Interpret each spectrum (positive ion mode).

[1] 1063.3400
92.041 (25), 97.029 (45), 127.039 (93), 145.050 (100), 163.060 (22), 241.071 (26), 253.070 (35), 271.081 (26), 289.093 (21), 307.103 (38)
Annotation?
Low-mass fragments fit 127.039 C6H7O3+, 97.029 C5H5O2+. No confident formula. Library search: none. tR 307 s.

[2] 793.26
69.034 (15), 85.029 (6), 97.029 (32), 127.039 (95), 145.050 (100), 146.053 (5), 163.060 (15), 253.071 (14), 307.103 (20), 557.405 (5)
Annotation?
Low-mass fragments fit 127.039 C6H7O3+, 97.029 C5H5O2+, 85.029 C4H5O2+, 69.034 C4H5O+. No confident formula. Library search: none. tR 309 s.

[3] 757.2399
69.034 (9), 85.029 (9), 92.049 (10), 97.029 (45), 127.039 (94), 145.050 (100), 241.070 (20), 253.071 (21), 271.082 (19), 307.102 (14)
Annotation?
Low-mass fragments fit 127.039 C6H7O3+, 97.029 C5H5O2+, 92.049 C6H6N+, 85.029 C4H5O2+, 69.034 C4H5O+. No confident formula. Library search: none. tR 310 s.

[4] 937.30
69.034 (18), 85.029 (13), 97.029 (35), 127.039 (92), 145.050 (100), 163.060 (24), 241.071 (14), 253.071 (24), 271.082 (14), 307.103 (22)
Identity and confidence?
Low-mass fragments fit 127.039 C6H7O3+, 97.029 C5H5O2+, 85.029 C4H5O2+, 69.034 C4H5O+. No confident formula. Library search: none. tR 310 s.

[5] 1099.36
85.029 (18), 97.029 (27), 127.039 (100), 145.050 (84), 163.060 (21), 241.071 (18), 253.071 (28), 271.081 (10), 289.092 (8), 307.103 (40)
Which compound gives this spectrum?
Low-mass fragments fit 127.039 C6H7O3+, 97.029 C5H5O2+, 85.029 C4H5O2+. No confident formula. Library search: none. tR 311 s.

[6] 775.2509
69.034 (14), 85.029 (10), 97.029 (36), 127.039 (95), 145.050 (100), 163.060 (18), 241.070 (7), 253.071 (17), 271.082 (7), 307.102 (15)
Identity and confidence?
Low-mass fragments fit 127.039 C6H7O3+, 97.029 C5H5O2+, 85.029 C4H5O2+, 69.034 C4H5O+. No confident formula. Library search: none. tR 315 s.

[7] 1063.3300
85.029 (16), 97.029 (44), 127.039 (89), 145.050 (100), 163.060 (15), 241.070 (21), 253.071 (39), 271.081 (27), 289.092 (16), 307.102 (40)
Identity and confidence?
Low-mass fragments fit 127.039 C6H7O3+, 97.029 C5H5O2+, 85.029 C4H5O2+. No confident formula. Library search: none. tR 315 s.

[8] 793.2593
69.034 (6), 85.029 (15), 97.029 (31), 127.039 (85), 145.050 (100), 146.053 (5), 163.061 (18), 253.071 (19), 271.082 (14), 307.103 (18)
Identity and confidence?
Low-mass fragments fit 127.039 C6H7O3+, 97.029 C5H5O2+, 85.029 C4H5O2+, 69.034 C4H5O+. No confident formula. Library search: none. tR 315 s.

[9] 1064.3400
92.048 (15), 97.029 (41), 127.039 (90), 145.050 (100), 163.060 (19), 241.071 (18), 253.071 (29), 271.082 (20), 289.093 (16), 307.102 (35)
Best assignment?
Low-mass fragments fit 127.039 C6H7O3+, 97.029 C5H5O2+. No confident formula. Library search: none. tR 316 s.

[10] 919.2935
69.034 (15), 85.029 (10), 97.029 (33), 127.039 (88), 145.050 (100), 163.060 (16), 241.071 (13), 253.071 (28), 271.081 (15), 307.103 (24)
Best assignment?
Low-mass fragments fit 127.039 C6H7O3+, 97.029 C5H5O2+, 85.029 C4H5O2+, 69.034 C4H5O+. No confident formula. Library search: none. tR 320 s.

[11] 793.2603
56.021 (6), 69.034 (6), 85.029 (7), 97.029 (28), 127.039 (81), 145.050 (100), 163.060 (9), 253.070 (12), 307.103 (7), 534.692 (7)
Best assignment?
Low-mass fragments fit 127.039 C6H7O3+, 97.029 C5H5O2+, 85.029 C4H5O2+, 69.034 C4H5O+. No confident formula. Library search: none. tR 324 s.

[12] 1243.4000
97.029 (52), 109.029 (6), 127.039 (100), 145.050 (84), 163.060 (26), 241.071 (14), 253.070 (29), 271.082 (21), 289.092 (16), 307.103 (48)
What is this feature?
Low-mass fragments fit 127.039 C6H7O3+, 109.029 C6H5O2+, 97.029 C5H5O2+. No confident formula. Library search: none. tR 325 s.

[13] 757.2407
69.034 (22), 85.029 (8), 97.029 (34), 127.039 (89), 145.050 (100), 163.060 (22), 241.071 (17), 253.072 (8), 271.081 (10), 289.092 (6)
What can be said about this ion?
Low-mass fragments fit 127.039 C6H7O3+, 97.029 C5H5O2+, 85.029 C4H5O2+, 69.034 C4H5O+. No confident formula. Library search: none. tR 326 s.

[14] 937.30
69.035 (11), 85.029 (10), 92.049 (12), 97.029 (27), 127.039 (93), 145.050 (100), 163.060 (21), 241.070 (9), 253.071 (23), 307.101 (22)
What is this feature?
Low-mass fragments fit 127.039 C6H7O3+, 97.029 C5H5O2+, 85.029 C4H5O2+. No confident formula. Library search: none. tR 326 s.

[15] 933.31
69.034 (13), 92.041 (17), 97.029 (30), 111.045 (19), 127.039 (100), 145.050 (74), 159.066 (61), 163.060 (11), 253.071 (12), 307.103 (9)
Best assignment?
Low-mass fragments fit 127.039 C6H7O3+, 111.045 C6H7O2+, 97.029 C5H5O2+, 69.034 C4H5O+. No confident formula. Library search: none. tR 328 s.

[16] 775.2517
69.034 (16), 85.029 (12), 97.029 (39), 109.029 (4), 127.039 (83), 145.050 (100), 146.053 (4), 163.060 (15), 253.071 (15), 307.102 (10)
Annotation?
Low-mass fragments fit 127.039 C6H7O3+, 97.029 C5H5O2+, 85.029 C4H5O2+, 69.034 C4H5O+. No confident formula. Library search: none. tR 330 s.

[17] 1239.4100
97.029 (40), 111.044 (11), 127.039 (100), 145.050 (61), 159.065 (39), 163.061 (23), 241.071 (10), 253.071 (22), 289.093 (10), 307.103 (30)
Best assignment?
Low-mass fragments fit 127.039 C6H7O3+, 111.044 C6H7O2+, 97.029 C5H5O2+. No confident formula. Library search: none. tR 331 s.

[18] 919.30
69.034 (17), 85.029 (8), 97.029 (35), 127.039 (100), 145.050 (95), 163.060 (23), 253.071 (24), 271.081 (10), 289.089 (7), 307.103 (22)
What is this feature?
Low-mass fragments fit 127.039 C6H7O3+, 97.029 C5H5O2+, 85.029 C4H5O2+, 69.034 C4H5O+. No confident formula. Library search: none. tR 336 s.

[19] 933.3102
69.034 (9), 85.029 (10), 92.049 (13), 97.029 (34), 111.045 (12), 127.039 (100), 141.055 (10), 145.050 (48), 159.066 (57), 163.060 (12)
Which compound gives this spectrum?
Low-mass fragments fit 159.066 C7H11O4+, 141.055 C7H9O3+, 127.039 C6H7O3+, 111.045 C6H7O2+, 97.029 C5H5O2+, 85.029 C4H5O2+, 69.034 C4H5O+. No confident formula. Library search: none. tR 336 s.

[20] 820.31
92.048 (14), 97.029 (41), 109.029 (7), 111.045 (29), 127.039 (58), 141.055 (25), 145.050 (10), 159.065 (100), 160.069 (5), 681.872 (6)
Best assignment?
Low-mass fragments fit 127.039 C6H7O3+, 111.045 C6H7O2+, 109.029 C6H5O2+, 97.029 C5H5O2+. No confident formula. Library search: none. tR 336 s.

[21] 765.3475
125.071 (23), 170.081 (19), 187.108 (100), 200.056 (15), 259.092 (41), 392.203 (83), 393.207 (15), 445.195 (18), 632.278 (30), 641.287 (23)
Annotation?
Low-mass fragments fit 125.071 C6H9N2O+. No confident formula. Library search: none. tR 346 s.

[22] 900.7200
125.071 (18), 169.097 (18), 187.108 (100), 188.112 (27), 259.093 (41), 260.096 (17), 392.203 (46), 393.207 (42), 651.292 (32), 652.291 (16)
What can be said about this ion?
Low-mass fragments fit 125.071 C6H9N2O+. No confident formula. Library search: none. tR 349 s.

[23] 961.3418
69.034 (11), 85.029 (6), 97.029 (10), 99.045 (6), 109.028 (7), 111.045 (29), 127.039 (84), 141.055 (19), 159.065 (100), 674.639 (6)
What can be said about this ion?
Low-mass fragments fit 141.055 C7H9O3+, 127.039 C6H7O3+, 111.045 C6H7O2+, 99.045 C5H7O2+, 97.029 C5H5O2+, 85.029 C4H5O2+. No confident formula. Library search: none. tR 351 s.

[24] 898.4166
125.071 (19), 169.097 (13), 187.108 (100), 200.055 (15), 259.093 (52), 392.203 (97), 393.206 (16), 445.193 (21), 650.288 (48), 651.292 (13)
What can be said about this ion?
Low-mass fragments fit 125.071 C6H9N2O+. No confident formula. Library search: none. tR 356 s.

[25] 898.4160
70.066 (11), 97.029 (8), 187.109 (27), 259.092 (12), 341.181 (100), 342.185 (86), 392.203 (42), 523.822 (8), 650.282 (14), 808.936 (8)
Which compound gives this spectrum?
Low-mass fragments fit 97.029 C5H5O2+, 70.066 C4H8N+. No confident formula. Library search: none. tR 364 s.

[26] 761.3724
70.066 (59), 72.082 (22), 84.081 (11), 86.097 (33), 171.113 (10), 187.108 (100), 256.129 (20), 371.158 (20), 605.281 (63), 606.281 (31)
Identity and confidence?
Low-mass fragments fit 86.097 C5H12N+, 84.081 C5H10N+, 72.082 C4H10N+, 70.066 C4H8N+. Commonly read as 86.097 (leucine or isoleucine immonium), 70.066 (proline immonium), though other structures fit. No confident formula. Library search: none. tR 377 s.

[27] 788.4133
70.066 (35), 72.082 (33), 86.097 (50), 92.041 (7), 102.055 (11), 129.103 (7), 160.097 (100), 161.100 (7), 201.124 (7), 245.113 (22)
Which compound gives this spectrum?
Low-mass fragments fit 129.103 C6H13N2O+, 102.055 C4H8NO2+, 86.097 C5H12N+, 72.082 C4H10N+, 70.066 C4H8N+. Commonly read as 86.097 (leucine or isoleucine immonium), 70.066 (proline immonium), though other structures fit. No confident formula. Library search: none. tR 396 s.

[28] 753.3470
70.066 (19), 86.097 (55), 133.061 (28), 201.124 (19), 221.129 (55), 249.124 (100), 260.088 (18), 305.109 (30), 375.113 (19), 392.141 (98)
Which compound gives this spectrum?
Low-mass fragments fit 86.097 C5H12N+, 70.066 C4H8N+. Commonly read as 86.097 (leucine or isoleucine immonium), 70.066 (proline immonium), though other structures fit. No confident formula. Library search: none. tR 406 s.

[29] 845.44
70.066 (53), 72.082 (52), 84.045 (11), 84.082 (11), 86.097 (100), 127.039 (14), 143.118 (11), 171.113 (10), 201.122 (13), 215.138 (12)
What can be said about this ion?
Low-mass fragments fit 171.113 C8H15N2O2+, 143.118 C7H15N2O+, 127.039 C6H7O3+, 86.097 C5H12N+, 84.082 C5H10N+, 84.045 C4H6NO+, 72.082 C4H10N+, 70.066 C4H8N+. Commonly read as 86.097 (leucine or isoleucine immonium), 70.066 (proline immonium), though other structures fit. No confident formula. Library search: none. tR 412 s.

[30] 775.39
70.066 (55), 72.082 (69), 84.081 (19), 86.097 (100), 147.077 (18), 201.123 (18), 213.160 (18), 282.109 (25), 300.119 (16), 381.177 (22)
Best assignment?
Low-mass fragments fit 147.077 C5H11N2O3+, 86.097 C5H12N+, 84.081 C5H10N+, 72.082 C4H10N+, 70.066 C4H8N+. Commonly read as 86.097 (leucine or isoleucine immonium), 84.081 (lysine or pipecolate immonium), 70.066 (proline immonium), though other structures fit. No confident formula. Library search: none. tR 413 s.

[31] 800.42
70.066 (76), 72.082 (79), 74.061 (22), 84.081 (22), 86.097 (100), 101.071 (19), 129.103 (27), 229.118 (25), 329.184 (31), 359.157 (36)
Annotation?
Low-mass fragments fit 129.103 C6H13N2O+, 101.071 C4H9N2O+, 86.097 C5H12N+, 84.081 C5H10N+, 74.061 C3H8NO+, 72.082 C4H10N+, 70.066 C4H8N+. Commonly read as 86.097 (leucine or isoleucine immonium), 84.081 (lysine or pipecolate immonium), 70.066 (proline immonium), though other structures fit. No confident formula. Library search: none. tR 414 s.

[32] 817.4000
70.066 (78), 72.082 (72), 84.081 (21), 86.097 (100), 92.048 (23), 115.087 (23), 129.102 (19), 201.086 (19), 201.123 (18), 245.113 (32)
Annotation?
Low-mass fragments fit 129.102 C6H13N2O+, 115.087 C5H11N2O+, 86.097 C5H12N+, 84.081 C5H10N+, 72.082 C4H10N+, 70.066 C4H8N+. Commonly read as 86.097 (leucine or isoleucine immonium), 84.081 (lysine or pipecolate immonium), 70.066 (proline immonium), though other structures fit. No confident formula. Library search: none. tR 416 s.

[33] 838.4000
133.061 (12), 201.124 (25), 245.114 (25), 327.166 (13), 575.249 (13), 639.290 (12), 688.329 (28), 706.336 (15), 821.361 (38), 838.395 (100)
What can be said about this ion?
No confident formula. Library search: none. tR 418 s.

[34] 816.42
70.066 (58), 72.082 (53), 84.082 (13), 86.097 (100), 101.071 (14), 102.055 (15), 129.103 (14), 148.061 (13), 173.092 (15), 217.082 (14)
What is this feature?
Low-mass fragments fit 173.092 C7H13N2O3+, 129.103 C6H13N2O+, 102.055 C4H8NO2+, 101.071 C4H9N2O+, 86.097 C5H12N+, 84.082 C5H10N+, 72.082 C4H10N+, 70.066 C4H8N+. Commonly read as 86.097 (leucine or isoleucine immonium), 70.066 (proline immonium), though other structures fit. No confident formula. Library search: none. tR 419 s.

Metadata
Organism or sample type: Nostoc punctiforme
Acquired on: Q Exactive
Preparation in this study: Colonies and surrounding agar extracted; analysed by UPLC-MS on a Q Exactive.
Study design: Nostoc punctiforme wild type and a pks2 knockout mutant were grown on nitrogen-replete (BG11) and nitrogen-free (BG110) agar. Colonies and surrounding agar were extracted to compare metabolite profiles between mutant and wild type.
Genotype: wild type
Strain: ATCC 29133 (PCC 73102)
Dataset: Nostoc punctiforme ATCC 29133
